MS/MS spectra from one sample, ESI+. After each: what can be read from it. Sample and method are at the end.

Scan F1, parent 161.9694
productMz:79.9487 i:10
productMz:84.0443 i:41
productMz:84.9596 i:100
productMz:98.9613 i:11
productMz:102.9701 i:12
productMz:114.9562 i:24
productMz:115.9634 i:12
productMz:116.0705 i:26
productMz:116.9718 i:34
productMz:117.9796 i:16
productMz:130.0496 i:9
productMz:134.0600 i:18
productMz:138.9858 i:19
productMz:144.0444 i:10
Neutral losses: CO2 to 117.9796, CH2O2 to 115.9634. RT = 0.9 min

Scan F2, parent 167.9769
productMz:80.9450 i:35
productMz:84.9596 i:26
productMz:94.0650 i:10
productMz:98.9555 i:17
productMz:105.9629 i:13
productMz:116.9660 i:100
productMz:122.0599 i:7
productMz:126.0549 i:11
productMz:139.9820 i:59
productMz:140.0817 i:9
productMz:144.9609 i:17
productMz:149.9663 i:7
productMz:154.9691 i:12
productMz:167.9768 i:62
Neutral losses: CO to 139.9820. RT = 2.3 min

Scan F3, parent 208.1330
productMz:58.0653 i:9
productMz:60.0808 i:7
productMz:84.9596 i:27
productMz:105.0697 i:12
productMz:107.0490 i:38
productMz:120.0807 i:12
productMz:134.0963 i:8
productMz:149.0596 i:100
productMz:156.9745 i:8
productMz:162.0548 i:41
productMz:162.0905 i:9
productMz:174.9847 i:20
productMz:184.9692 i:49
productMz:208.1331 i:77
Tentative composition C12H18NO2+. Another ion of the same compound would help confirm this. RT = 2.3 min.
Peak formulas, by exact mass: 208.1331 C12H18NO2+ (precursor); 162.0905 C10H12NO+; 149.0596 C9H9O2+; 134.0963 C9H12N+; 120.0807 C8H10N+; 107.0490 C7H7O+; 105.0697 C8H9+; 60.0808 C3H10N+; 58.0653 C3H8N+

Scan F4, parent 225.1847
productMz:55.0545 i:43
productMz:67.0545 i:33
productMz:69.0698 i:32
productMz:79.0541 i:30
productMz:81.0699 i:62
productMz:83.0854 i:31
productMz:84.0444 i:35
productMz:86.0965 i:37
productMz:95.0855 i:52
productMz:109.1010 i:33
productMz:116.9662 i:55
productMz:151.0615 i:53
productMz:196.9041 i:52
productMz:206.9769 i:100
Low-mass fragments fit 109.1010 C8H13+, 95.0855 C7H11+, 83.0854 C6H11+, 81.0699 C6H9+, 79.0541 C6H7+, 69.0698 C5H9+, 67.0545 C5H7+, 55.0545 C4H7+. RT = 2.3 min

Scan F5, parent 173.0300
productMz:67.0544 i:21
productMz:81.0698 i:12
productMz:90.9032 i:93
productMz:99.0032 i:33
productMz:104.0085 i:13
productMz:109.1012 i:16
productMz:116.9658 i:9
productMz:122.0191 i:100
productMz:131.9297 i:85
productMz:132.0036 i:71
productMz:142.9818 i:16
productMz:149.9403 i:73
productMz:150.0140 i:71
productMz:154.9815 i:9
Unknown. RT = 2.3 min

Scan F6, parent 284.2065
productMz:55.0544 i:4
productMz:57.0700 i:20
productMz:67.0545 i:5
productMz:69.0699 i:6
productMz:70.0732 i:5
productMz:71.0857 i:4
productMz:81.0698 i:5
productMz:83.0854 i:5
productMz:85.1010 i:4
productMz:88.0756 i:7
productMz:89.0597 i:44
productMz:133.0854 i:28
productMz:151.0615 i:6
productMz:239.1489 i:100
Ion C12H30NO6+, likely [M+NH4]+ of C12H26O6; structure open. RT = 2.3 min.
Candidates for C12H26O6 [M+NH4]+, with the chance of each: 3,6,9,12,15-Pentaoxaheptadecan-1-ol, CCOCCOCCOCCOCCOCCO, p=0.10; not listed, p=0.90
Peak formulas, by exact mass: 239.1489 C10H23O6+; 133.0854 C6H13O3+; 89.0597 C4H9O2+; 83.0854 C6H11+; 81.0698 C6H9+; 71.0857 C5H11+; 69.0699 C5H9+; 67.0545 C5H7+; 57.0700 C4H9+

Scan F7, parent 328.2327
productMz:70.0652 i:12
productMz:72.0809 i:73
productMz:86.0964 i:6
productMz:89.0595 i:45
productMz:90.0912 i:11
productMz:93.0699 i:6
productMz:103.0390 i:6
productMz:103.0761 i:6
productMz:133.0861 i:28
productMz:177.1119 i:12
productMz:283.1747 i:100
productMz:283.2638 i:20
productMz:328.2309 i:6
Tentative composition C14H34NO7+. RT = 2.3 min.
Peak formulas, by exact mass: 328.2309 C14H34NO7+ (precursor); 283.1747 C12H27O7+; 177.1119 C8H17O4+; 133.0861 C6H13O3+; 103.0761 C5H11O2+; 103.0390 C4H7O3+; 93.0699 C7H9+; 89.0595 C4H9O2+

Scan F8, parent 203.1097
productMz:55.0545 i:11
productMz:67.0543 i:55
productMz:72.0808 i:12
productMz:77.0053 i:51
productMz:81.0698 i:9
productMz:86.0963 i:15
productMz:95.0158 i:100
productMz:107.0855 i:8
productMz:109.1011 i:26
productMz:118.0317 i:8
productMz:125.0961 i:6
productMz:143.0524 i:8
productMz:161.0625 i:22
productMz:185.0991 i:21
Neutral losses: H2O to 185.0991, C3H6 to 161.0625. Low-mass fragments fit 125.0961 C8H13O+, 109.1011 C8H13+, 81.0698 C6H9+, 67.0543 C5H7+, 55.0545 C4H7+. RT = 2.4 min

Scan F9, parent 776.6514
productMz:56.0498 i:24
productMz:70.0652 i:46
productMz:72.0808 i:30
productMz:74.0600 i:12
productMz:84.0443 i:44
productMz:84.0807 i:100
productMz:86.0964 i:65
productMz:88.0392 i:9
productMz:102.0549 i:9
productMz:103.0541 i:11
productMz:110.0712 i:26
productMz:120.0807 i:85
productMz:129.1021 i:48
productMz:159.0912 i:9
Low-mass fragments fit 159.0912 C10H11N2+, 129.1021 C6H13N2O+, 120.0807 C8H10N+, 110.0712 C5H8N3+, 103.0541 C8H7+, 102.0549 C4H8NO2+, 88.0392 C3H6NO2+, 86.0964 C5H12N+, 84.0807 C5H10N+, 84.0443 C4H6NO+, 74.0600 C3H8NO+, 72.0808 C4H10N+, 70.0652 C4H8N+, 56.0498 C3H6N+. Possible markers: 120.0807 (phenylalanine immonium), 110.0712 (histidine immonium), 86.0964 (leucine or isoleucine immonium). RT = 2.5 min

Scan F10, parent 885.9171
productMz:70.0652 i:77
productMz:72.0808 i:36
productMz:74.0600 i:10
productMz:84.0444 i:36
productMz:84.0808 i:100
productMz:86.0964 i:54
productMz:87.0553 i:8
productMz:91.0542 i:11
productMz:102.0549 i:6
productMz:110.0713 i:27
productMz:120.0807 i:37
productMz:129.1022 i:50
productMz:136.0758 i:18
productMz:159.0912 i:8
Low-mass fragments fit 159.0912 C10H11N2+, 136.0758 C8H10NO+, 129.1022 C6H13N2O+, 120.0807 C8H10N+, 110.0713 C5H8N3+, 102.0549 C4H8NO2+, 91.0542 C7H7+, 87.0553 C3H7N2O+, 86.0964 C5H12N+, 84.0808 C5H10N+, 84.0444 C4H6NO+, 74.0600 C3H8NO+, 72.0808 C4H10N+, 70.0652 C4H8N+. Possible markers: 136.0758 (tyrosine immonium), 120.0807 (phenylalanine immonium), 110.0713 (histidine immonium). RT = 2.5 min

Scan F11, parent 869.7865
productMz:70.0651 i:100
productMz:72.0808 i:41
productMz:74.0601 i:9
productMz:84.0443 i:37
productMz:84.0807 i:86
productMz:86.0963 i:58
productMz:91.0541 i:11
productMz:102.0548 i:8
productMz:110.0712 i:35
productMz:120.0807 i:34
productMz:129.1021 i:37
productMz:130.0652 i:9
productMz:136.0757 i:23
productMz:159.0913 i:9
Low-mass fragments fit 159.0913 C10H11N2+, 136.0757 C8H10NO+, 130.0652 C9H8N+, 129.1021 C6H13N2O+, 120.0807 C8H10N+, 110.0712 C5H8N3+, 102.0548 C4H8NO2+, 91.0541 C7H7+, 86.0963 C5H12N+, 84.0807 C5H10N+, 84.0443 C4H6NO+, 74.0601 C3H8NO+, 72.0808 C4H10N+, 70.0651 C4H8N+. Possible markers: 136.0757 (tyrosine immonium), 120.0807 (phenylalanine immonium), 110.0712 (histidine immonium). RT = 2.6 min

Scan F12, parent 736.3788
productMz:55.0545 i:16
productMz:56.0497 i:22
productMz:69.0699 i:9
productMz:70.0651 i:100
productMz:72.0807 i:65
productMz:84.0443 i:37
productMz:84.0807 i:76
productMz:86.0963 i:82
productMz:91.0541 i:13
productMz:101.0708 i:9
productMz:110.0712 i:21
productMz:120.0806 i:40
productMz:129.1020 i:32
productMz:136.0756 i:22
Low-mass fragments fit 136.0756 C8H10NO+, 129.1020 C6H13N2O+, 120.0806 C8H10N+, 110.0712 C5H8N3+, 101.0708 C4H9N2O+, 91.0541 C7H7+, 86.0963 C5H12N+, 84.0807 C5H10N+, 84.0443 C4H6NO+, 72.0807 C4H10N+, 70.0651 C4H8N+, 69.0699 C5H9+, 56.0497 C3H6N+, 55.0545 C4H7+. Possible markers: 136.0756 (tyrosine immonium), 120.0806 (phenylalanine immonium), 110.0712 (histidine immonium). Tentative formulas, best first: C40H54N3O10+ (score 0.10, explains 100%). RT = 2.6 min

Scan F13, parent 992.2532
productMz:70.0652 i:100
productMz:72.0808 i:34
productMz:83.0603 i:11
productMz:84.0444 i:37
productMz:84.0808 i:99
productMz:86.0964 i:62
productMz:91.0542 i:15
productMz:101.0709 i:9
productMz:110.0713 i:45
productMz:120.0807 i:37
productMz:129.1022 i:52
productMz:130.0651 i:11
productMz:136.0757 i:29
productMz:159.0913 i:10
Low-mass fragments fit 159.0913 C10H11N2+, 136.0757 C8H10NO+, 130.0651 C9H8N+, 129.1022 C6H13N2O+, 120.0807 C8H10N+, 110.0713 C5H8N3+, 101.0709 C4H9N2O+, 91.0542 C7H7+, 86.0964 C5H12N+, 84.0808 C5H10N+, 84.0444 C4H6NO+, 83.0603 C4H7N2+, 72.0808 C4H10N+, 70.0652 C4H8N+. Possible markers: 136.0757 (tyrosine immonium), 120.0807 (phenylalanine immonium), 110.0713 (histidine immonium). RT = 2.6 min

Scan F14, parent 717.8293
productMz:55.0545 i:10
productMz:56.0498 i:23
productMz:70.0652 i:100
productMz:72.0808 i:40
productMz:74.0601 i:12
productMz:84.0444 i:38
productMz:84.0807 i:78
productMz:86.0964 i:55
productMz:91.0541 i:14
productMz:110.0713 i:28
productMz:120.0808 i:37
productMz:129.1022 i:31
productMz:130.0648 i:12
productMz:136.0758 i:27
Low-mass fragments fit 136.0758 C8H10NO+, 130.0648 C9H8N+, 129.1022 C6H13N2O+, 120.0808 C8H10N+, 110.0713 C5H8N3+, 91.0541 C7H7+, 86.0964 C5H12N+, 84.0807 C5H10N+, 84.0444 C4H6NO+, 74.0601 C3H8NO+, 72.0808 C4H10N+, 70.0652 C4H8N+, 56.0498 C3H6N+, 55.0545 C4H7+. Possible markers: 136.0758 (tyrosine immonium), 120.0808 (phenylalanine immonium), 110.0713 (histidine immonium). RT = 2.6 min

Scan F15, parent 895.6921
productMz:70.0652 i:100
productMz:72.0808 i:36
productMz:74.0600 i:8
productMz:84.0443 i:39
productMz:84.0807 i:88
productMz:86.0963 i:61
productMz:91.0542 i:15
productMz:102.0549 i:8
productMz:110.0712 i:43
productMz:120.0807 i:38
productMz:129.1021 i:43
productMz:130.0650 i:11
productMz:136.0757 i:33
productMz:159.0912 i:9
Low-mass fragments fit 159.0912 C10H11N2+, 136.0757 C8H10NO+, 130.0650 C9H8N+, 129.1021 C6H13N2O+, 120.0807 C8H10N+, 110.0712 C5H8N3+, 102.0549 C4H8NO2+, 91.0542 C7H7+, 86.0963 C5H12N+, 84.0807 C5H10N+, 84.0443 C4H6NO+, 74.0600 C3H8NO+, 72.0808 C4H10N+, 70.0652 C4H8N+. Possible markers: 136.0757 (tyrosine immonium), 120.0807 (phenylalanine immonium), 110.0712 (histidine immonium). RT = 2.6 min

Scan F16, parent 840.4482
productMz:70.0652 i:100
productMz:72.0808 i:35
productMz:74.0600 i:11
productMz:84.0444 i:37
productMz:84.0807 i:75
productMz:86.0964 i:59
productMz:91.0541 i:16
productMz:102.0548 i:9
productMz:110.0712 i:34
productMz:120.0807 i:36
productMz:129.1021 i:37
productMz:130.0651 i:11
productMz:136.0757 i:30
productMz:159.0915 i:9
Low-mass fragments fit 159.0915 C10H11N2+, 136.0757 C8H10NO+, 130.0651 C9H8N+, 129.1021 C6H13N2O+, 120.0807 C8H10N+, 110.0712 C5H8N3+, 102.0548 C4H8NO2+, 91.0541 C7H7+, 86.0964 C5H12N+, 84.0807 C5H10N+, 84.0444 C4H6NO+, 74.0600 C3H8NO+, 72.0808 C4H10N+, 70.0652 C4H8N+. Possible markers: 136.0757 (tyrosine immonium), 120.0807 (phenylalanine immonium), 110.0712 (histidine immonium). RT = 2.6 min

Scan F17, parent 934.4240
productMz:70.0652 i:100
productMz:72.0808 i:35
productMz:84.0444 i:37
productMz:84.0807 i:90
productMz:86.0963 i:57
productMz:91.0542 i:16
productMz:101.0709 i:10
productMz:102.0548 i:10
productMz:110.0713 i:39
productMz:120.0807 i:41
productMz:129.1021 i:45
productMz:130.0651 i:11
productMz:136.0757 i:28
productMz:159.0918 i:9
Low-mass fragments fit 159.0918 C10H11N2+, 136.0757 C8H10NO+, 130.0651 C9H8N+, 129.1021 C6H13N2O+, 120.0807 C8H10N+, 110.0713 C5H8N3+, 102.0548 C4H8NO2+, 101.0709 C4H9N2O+, 91.0542 C7H7+, 86.0963 C5H12N+, 84.0807 C5H10N+, 84.0444 C4H6NO+, 72.0808 C4H10N+, 70.0652 C4H8N+. Possible markers: 136.0757 (tyrosine immonium), 120.0807 (phenylalanine immonium), 110.0713 (histidine immonium). RT = 2.6 min

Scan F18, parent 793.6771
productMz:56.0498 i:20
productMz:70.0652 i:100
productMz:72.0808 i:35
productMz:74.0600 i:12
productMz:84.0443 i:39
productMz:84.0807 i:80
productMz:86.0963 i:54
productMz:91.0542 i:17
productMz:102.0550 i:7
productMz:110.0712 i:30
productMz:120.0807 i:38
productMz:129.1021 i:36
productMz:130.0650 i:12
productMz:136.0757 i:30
Low-mass fragments fit 136.0757 C8H10NO+, 130.0650 C9H8N+, 129.1021 C6H13N2O+, 120.0807 C8H10N+, 110.0712 C5H8N3+, 102.0550 C4H8NO2+, 91.0542 C7H7+, 86.0963 C5H12N+, 84.0807 C5H10N+, 84.0443 C4H6NO+, 74.0600 C3H8NO+, 72.0808 C4H10N+, 70.0652 C4H8N+, 56.0498 C3H6N+. Possible markers: 136.0757 (tyrosine immonium), 120.0807 (phenylalanine immonium), 110.0712 (histidine immonium). RT = 2.6 min

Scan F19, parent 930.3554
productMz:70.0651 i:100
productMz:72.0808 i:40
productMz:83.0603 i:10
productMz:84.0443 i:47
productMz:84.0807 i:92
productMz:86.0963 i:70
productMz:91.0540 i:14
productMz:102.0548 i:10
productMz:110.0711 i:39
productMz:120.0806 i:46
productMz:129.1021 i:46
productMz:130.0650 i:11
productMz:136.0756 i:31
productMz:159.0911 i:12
Low-mass fragments fit 159.0911 C10H11N2+, 136.0756 C8H10NO+, 130.0650 C9H8N+, 129.1021 C6H13N2O+, 120.0806 C8H10N+, 110.0711 C5H8N3+, 102.0548 C4H8NO2+, 91.0540 C7H7+, 86.0963 C5H12N+, 84.0807 C5H10N+, 84.0443 C4H6NO+, 83.0603 C4H7N2+, 72.0808 C4H10N+, 70.0651 C4H8N+. Possible markers: 136.0756 (tyrosine immonium), 120.0806 (phenylalanine immonium), 110.0711 (histidine immonium). RT = 2.7 min

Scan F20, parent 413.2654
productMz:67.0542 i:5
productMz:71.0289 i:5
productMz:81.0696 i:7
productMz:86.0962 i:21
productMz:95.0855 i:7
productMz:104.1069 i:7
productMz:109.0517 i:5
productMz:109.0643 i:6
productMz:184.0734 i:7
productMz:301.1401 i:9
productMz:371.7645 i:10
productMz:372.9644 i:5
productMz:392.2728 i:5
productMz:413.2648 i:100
Low-mass fragments fit 104.1069 C5H14NO+, 95.0855 C7H11+, 86.0962 C5H12N+, 81.0696 C6H9+, 67.0542 C5H7+. Possible markers: 104.1069 (choline). RT = 2.8 min

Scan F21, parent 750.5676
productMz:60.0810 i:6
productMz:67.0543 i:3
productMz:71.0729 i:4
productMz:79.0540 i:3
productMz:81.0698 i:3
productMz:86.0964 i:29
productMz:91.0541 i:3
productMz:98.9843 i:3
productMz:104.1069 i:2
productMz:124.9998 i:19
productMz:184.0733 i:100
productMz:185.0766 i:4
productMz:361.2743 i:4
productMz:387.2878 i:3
Composition C40H81NO9P+; not identified further. RT = 3.3 min.
Peak formulas, by exact mass: 361.2743 C23H37O3+; 184.0733 C5H15NO4P+; 124.9998 C2H6O4P+; 86.0964 C5H12N+; 60.0810 C3H10N+

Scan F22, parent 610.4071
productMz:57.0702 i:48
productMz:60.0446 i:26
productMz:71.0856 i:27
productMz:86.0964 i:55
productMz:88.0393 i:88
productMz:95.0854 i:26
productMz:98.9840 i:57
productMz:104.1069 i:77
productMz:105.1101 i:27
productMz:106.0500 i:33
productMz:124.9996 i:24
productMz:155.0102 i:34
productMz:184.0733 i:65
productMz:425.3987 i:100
Probably LPS 24:0, C30H60NO9P, as [M+H]+. RT = 3.9 min.
Peak formulas, by exact mass: 425.3987 C27H53O3+; 184.0733 C5H15NO4P+; 155.0102 C3H8O5P+; 124.9996 C2H6O4P+; 106.0500 C3H8NO3+; 104.1069 C5H14NO+; 98.9840 H4O4P+; 95.0854 C7H11+; 88.0393 C3H6NO2+; 86.0964 C5H12N+; 71.0856 C5H11+; 60.0446 C2H6NO+; 57.0702 C4H9+

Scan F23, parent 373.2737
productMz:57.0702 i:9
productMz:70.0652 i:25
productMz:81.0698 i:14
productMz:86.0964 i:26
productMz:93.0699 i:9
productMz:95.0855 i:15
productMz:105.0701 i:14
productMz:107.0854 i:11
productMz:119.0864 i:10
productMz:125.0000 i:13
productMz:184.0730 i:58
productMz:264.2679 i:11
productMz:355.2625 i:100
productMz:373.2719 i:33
Neutral losses: H2O to 355.2625. Low-mass fragments fit 107.0854 C8H11+, 105.0701 C8H9+, 95.0855 C7H11+, 93.0699 C7H9+, 86.0964 C5H12N+, 81.0698 C6H9+, 70.0652 C4H8N+, 57.0702 C4H9+. Possible markers: 70.0652 (proline immonium). RT = 3.9 min

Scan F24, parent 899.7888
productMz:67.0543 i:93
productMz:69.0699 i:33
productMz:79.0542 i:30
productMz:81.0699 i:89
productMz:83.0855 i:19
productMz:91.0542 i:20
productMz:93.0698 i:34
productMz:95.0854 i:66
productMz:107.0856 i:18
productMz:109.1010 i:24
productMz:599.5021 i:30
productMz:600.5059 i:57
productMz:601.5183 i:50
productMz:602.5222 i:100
Composition C57H104NO6+; not identified further. Class: Glycerolipids. What was isolated is the M+1 isotope of that ion. RT = 4.6 min

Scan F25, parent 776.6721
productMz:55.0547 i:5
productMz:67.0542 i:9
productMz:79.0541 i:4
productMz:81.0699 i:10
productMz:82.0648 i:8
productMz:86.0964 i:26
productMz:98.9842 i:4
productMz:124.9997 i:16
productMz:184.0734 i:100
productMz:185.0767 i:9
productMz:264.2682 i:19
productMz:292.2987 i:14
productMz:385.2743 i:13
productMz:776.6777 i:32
Low-mass fragments fit 86.0964 C5H12N+, 82.0648 C5H8N+, 81.0699 C6H9+, 67.0542 C5H7+, 55.0547 C4H7+. RT = 5.4 min

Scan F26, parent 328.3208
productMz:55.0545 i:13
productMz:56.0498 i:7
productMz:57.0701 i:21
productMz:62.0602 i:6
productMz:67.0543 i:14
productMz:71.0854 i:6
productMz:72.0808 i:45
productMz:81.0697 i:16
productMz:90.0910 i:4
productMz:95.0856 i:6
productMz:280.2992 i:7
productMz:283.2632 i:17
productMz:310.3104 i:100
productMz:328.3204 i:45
Tentative composition C20H42NO2+. This spectrum alone may not be enough to confirm it. RT = 5.9 min.
Candidates for C20H41NO2 [M+H]+, with the chance of each: 1-(dimethylamino)ethyl hexadecanoate, CCCCCCCCCCCCCCCC(=O)OC(C)N(C)C, p=0.12; 2-(dimethylamino)ethyl hexadecanoate, CCCCCCCCCCCCCCCC(=O)OCCN(C)C, p=0.09; not listed, p=0.79
Peak formulas, by exact mass: 328.3204 C20H42NO2+ (precursor); 310.3104 C20H40NO+; 283.2632 C18H35O2+; 280.2992 C19H38N+; 95.0856 C7H11+; 90.0910 C4H12NO+; 81.0697 C6H9+; 72.0808 C4H10N+; 71.0854 C5H11+; 67.0543 C5H7+; 62.0602 C2H8NO+; 57.0701 C4H9+; 56.0498 C3H6N+; 55.0545 C4H7+

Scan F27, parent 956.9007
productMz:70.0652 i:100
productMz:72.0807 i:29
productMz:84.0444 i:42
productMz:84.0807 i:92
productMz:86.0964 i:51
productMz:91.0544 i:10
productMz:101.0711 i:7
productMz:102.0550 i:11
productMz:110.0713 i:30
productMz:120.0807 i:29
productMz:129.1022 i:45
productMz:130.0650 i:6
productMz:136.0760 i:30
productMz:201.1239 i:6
Low-mass fragments fit 136.0760 C8H10NO+, 130.0650 C9H8N+, 129.1022 C6H13N2O+, 120.0807 C8H10N+, 110.0713 C5H8N3+, 102.0550 C4H8NO2+, 101.0711 C4H9N2O+, 91.0544 C7H7+, 86.0964 C5H12N+, 84.0807 C5H10N+, 84.0444 C4H6NO+, 72.0807 C4H10N+, 70.0652 C4H8N+. Possible markers: 136.0760 (tyrosine immonium), 120.0807 (phenylalanine immonium), 110.0713 (histidine immonium). RT = 6.0 min

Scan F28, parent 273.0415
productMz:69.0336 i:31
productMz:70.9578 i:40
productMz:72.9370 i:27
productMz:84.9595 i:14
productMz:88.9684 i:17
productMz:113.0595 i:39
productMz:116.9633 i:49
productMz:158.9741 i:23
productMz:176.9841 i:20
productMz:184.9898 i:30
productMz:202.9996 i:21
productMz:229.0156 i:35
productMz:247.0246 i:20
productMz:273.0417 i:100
Likely iron adduct ion: FeC10H17O5+. RT = 6.4 min

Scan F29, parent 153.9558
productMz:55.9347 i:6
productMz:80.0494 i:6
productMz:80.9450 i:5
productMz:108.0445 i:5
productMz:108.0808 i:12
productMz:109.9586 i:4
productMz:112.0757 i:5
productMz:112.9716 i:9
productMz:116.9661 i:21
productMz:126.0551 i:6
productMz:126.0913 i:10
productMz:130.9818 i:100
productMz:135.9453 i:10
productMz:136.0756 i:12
Unknown. RT = 7.3 min

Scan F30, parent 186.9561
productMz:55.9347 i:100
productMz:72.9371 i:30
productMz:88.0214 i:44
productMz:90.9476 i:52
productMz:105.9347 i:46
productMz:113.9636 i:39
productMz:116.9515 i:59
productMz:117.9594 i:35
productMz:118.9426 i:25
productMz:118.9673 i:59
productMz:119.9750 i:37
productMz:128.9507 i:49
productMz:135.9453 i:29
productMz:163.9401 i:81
Reads as inorganic or metal-containing ion. RT = 7.5 min

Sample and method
Mass spectrometer: Q Exactive
Run type: blank
Method: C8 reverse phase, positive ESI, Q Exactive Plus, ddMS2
Project: Mice GIMap Stomach Positive
MassIVE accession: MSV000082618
